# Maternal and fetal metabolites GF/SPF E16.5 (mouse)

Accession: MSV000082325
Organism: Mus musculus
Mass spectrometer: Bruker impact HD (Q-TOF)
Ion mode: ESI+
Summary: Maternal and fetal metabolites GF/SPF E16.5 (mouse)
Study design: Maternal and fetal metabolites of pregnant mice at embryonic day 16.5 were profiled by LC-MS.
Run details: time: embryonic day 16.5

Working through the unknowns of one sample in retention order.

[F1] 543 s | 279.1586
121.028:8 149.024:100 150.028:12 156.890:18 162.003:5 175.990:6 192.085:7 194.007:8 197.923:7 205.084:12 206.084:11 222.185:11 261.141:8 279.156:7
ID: [M+H]+ of C16H22O4; a weak lead is Dibutyl phthalate, CCCCOC(=O)c1ccccc1C(=O)OCCCC or something close to it.
Peak formulas, by exact mass: 121.028 C7H5O2+ | 149.024 C8H5O3+
Possible structures for C16H22O4 [M+H]+ (probability): Dibutyl phthalate, CCCCOC(=O)c1ccccc1C(=O)OCCCC (0.15) | Diisobutyl phthalate, CC(C)COC(=O)c1ccccc1C(=O)OCC(C)C (0.03) | something else (0.82)

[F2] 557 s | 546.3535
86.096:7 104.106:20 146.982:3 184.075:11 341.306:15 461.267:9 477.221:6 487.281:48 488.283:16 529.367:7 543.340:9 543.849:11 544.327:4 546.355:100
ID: Tentatively the lipid LPC 18:0 (C26H54NO7P, [M+Na]+). This scan alone may not settle the call.
Peak formulas, by exact mass: 86.096 C5H12N+ | 146.982 C2H5NaO4P+ | 184.075 C12H10NO+ | 341.306 C21H41O3+ | 487.281 C23H45NaO7P+ (C3H9N lost) | 546.355 C26H54NNaO7P+ (precursor)

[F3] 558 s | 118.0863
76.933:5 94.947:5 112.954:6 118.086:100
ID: Ion formula probably C5H12NO2+. This scan alone may not settle the call.

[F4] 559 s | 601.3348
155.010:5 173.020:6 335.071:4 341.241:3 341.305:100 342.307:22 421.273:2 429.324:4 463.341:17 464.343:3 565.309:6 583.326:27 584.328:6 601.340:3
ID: Ion formula probably C27H54O12P+. This ion alone may not settle the call.

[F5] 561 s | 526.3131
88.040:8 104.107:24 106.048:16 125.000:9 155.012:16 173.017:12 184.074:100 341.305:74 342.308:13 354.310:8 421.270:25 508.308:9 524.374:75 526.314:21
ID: Likely the lipid LPS 18:0 (C24H48NO9P, [M+H]+).
Peak formulas, by exact mass: 88.040 C3H6NO2+ | 104.107 C5H14NO+ | 125.000 C2H6O4P+ | 184.074 C5H15NO4P+ | 341.305 C21H41O3+ | 526.314 C24H49NO9P+ (precursor)

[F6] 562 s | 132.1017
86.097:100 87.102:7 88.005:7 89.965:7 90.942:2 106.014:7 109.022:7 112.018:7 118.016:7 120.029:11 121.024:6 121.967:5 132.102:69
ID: [M+H]+ of C6H13NO2; a weak lead is Leucine, CC(C)CC(N)C(=O)O or something close to it. This scan alone may not settle the call.
Peak formulas, by exact mass: 86.097 C5H12N+ (CH2O2 lost) | 132.102 C6H14NO2+ (precursor)
Possible structures for C6H13NO2 [M+H]+ (probability): Leucine, CC(C)CC(N)C(=O)O (0.67) | Isoleucine, CCC(C)C(N)C(=O)O (0.04) | something else (0.29)

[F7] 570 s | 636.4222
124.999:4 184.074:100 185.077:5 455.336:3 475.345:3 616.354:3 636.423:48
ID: Ion C32H63NO9P+, likely [M+H]+ of C32H62NO9P; structure open. Class: Glycerophospholipids.
Peak formulas, by exact mass: 184.074 C5H15NO4P+

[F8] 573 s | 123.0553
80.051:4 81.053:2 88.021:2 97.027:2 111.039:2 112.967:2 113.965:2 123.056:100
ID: Ion formula probably C6H7N2O+.

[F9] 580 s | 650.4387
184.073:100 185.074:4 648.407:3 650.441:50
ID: Tentatively the lipid PC 25:1;O (C33H64NO9P, [M+H]+). This scan alone may not settle the call.
Peak formulas, by exact mass: 184.073 C5H15NO4P+ | 650.441 C33H65NO9P+ (precursor)

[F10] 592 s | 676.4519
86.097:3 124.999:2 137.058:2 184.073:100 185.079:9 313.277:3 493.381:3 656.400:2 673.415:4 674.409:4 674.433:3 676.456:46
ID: Ion C35H67NO9P+, likely [M+H]+ of C35H66NO9P; structure open.
Peak formulas, by exact mass: 184.073 C5H15NO4P+ | 676.456 C35H67NO9P+ (precursor)

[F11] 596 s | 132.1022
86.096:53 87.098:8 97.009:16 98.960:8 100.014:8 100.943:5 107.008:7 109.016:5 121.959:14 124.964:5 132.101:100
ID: The ion is C6H14NO2+. This scan alone may not settle the call.

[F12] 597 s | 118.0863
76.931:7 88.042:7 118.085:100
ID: Ion formula probably C5H12NO2+. This scan alone may not settle the call.

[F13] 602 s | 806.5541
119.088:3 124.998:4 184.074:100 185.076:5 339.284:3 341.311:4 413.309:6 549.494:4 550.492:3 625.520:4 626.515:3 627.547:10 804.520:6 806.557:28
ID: Ion formula probably C42H81NO11P+. Class: Glycerophospholipids.
Peak formulas, by exact mass: 184.074 C5H15NO4P+ | 806.557 C42H81NO11P+ (precursor)

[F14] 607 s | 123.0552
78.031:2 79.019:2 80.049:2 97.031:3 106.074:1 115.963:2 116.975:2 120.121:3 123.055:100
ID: Ion formula probably C6H7N2O+.

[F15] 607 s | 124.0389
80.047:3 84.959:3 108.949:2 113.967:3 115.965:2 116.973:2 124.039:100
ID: The ion is C6H6NO2+. This scan alone may not settle the call.

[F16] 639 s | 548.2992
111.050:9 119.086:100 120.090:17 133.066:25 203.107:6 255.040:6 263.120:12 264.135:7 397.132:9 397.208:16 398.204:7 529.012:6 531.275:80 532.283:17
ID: Ion formula probably C33H42NO6+. This scan alone may not settle the call.
Peak formulas, by exact mass: 119.086 C9H11+ | 133.066 C9H9O+ | 203.107 C13H15O2+ | 531.275 C33H39O6+ (NH3 lost) | 532.283 C33H40O6+•

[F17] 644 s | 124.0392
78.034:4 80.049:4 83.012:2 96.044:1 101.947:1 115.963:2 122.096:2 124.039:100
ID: The ion is C6H6NO2+.

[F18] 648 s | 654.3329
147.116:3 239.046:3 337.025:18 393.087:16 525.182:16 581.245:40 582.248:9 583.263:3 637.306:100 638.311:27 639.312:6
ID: Ion formula probably C33H54NO8P2+. This spectrum alone may not be enough to confirm it.
Peak formulas, by exact mass: 337.025 C11H15O8P2+ | 393.087 C15H23O8P2+ | 525.182 C25H35O8P2+ | 581.245 C29H43O8P2+ (C4H11N lost) | 637.306 C33H51O8P2+ (NH3 lost)
Possible structures for C33H50O8P2 [M+NH4]+ (probability): CC(C)(C)c1ccc(OP2(=O)OCC3(CO2)COP(=O)(Oc2ccc(C(C)(C)C)cc2C(C)(C)C)OC3)c(C(C)(C)C)c1 (0.30) | something else (0.70)

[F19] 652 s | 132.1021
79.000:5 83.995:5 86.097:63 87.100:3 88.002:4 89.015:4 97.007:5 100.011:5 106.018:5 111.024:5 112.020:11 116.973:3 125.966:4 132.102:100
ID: [M+H]+ of C6H13NO2; a weak lead is Leucine, CC(C)CC(N)C(=O)O or something close to it. This scan alone may not settle the call.
Peak formulas, by exact mass: 86.097 C5H12N+ (CH2O2 lost) | 132.102 C6H14NO2+ (precursor)
Possible structures for C6H13NO2 [M+H]+ (probability): Leucine, CC(C)CC(N)C(=O)O (0.58) | Isoleucine, CCC(C)C(N)C(=O)O (0.08) | something else (0.34)

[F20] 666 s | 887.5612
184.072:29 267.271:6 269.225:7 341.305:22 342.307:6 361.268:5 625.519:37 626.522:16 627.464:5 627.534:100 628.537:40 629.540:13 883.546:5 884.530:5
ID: Ion formula probably C47H84O13P+.

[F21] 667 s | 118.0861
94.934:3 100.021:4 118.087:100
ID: Ion formula probably C5H12NO2+. This scan alone may not settle the call.

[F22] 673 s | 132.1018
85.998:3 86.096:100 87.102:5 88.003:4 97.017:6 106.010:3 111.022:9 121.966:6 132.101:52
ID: [M+H]+ of C6H13NO2; a weak lead is Leucine, CC(C)CC(N)C(=O)O or something close to it. Class: Carboxylic acids and derivatives. This scan alone may not settle the call.
Peak formulas, by exact mass: 86.096 C5H12N+ (CH2O2 lost) | 132.101 C6H14NO2+ (precursor)
Possible structures for C6H13NO2 [M+H]+ (probability): Leucine, CC(C)CC(N)C(=O)O (0.67) | Isoleucine, CCC(C)C(N)C(=O)O (0.04) | something else (0.29)

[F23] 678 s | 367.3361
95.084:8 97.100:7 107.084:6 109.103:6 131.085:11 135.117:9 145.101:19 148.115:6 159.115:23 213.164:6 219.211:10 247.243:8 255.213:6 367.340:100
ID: No formula scored well. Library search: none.

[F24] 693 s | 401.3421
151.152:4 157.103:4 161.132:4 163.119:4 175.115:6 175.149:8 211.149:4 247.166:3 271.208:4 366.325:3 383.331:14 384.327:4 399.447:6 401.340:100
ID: No formula scored well. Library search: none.

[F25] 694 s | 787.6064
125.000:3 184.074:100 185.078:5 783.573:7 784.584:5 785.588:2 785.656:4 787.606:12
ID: Ion formula probably C44H85NO8P+. What was isolated is the M+1 isotope of that ion.

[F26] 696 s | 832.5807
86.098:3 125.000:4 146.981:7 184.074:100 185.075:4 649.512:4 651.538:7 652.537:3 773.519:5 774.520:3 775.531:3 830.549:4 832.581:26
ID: Ion formula probably C46H84NNaO8P+. This ion alone may not settle the call.
Peak formulas, by exact mass: 651.538 C43H71O4+ | 832.581 C46H84NNaO8P+ (precursor)

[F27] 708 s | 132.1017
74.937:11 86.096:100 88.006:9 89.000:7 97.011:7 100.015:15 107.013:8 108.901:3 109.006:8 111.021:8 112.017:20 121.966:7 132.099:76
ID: Mass differences fit CH2O2 to 86.096. Formula candidates: C6H14NO2+, score 0.18. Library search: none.

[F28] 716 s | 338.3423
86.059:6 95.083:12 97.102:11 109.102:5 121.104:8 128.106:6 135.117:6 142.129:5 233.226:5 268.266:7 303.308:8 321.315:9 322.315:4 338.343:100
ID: Ion formula probably C22H44NO+.

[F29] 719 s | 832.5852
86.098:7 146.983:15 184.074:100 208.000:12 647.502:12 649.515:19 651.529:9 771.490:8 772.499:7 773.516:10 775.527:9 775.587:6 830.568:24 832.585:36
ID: Ion formula probably C46H84NNaO8P+. This ion alone may not settle the call.
Peak formulas, by exact mass: 146.983 C2H5NaO4P+ | 775.527 C43H77NaO8P+ (C3H7N lost) | 832.585 C46H84NNaO8P+ (precursor)
